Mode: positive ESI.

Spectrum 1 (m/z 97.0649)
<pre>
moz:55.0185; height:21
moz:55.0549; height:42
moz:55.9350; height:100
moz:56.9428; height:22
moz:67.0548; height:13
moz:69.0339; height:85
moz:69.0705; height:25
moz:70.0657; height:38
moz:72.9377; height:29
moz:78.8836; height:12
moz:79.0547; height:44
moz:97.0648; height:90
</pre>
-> Mass differences fit H2O to 79.0547, C2H4 to 69.0339, C2H2O to 55.0549. By mass alone: 79.0547 C6H7+, 69.0705 C5H9+, 69.0339 C4H5O+, 67.0548 C5H7+, 55.0549 C4H7+, 55.0185 C3H3O+. The spectrum may be mixed. Retention 116 s. Collision energy 30.

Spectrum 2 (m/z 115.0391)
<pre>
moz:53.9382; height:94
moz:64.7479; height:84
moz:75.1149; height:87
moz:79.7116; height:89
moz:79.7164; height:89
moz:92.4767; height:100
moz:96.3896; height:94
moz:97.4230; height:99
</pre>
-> Best ion formula, uncertain: C5H7O3+. Another ion of the same compound would help confirm this. Some main peaks are unassigned, so the spectrum may be mixed. The spectrum may be mixed. Retention 119 s. Collision energy 30.

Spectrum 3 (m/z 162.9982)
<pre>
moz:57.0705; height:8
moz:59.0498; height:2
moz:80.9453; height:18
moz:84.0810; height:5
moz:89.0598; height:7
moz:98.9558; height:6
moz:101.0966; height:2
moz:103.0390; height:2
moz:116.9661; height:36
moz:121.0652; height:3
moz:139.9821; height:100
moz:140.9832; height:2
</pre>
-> Likely inorganic or metal-containing ion. Confidence 0.80. The spectrum may be mixed. Retention 118 s. Collision energy 30.

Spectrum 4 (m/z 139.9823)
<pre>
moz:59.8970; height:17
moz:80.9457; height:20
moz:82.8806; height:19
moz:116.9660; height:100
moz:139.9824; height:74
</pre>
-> Likely inorganic or metal-containing ion. Confidence 0.65. Retention 117 s. Collision energy 30.

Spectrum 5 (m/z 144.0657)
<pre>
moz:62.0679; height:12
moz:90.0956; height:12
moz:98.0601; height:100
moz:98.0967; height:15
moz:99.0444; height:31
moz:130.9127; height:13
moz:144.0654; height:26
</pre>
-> C6H10NO3+; most likely C6H9NO3 as [M+H]+. No structure assigned. Confidence 0.70. Retention 116 s. Collision energy 30.
Assigned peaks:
- 98.0601: C5H8NO+
- 99.0444: C5H7O2+
- 144.0654: C6H10NO3+ precursor

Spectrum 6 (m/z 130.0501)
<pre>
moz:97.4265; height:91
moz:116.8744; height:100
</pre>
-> Best ion formula, uncertain: C5H8NO3+. A better scan would help confirm this. Some main peaks are unassigned, so the spectrum may be mixed. The spectrum may be mixed. Retention 116 s. Collision energy 30.

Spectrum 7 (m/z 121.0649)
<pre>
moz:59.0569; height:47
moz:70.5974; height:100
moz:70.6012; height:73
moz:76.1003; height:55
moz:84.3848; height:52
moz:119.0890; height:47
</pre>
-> Best ion formula, uncertain: C8H9O+. Some main peaks are unassigned, so the spectrum may be mixed. The spectrum may be mixed. Retention 119 s. Collision energy 30.

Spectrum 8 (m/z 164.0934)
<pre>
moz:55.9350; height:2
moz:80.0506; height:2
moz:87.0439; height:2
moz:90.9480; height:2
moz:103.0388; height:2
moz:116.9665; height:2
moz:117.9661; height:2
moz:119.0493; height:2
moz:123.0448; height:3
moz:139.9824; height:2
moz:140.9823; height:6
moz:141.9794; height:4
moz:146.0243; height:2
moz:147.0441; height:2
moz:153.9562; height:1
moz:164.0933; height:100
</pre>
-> By mass alone: 103.0388 C4H7O3+, 87.0439 C4H7O2+. Retention 117 s. Collision energy 30.

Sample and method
Instrument: Thermo Scientific Q Exactive Plus
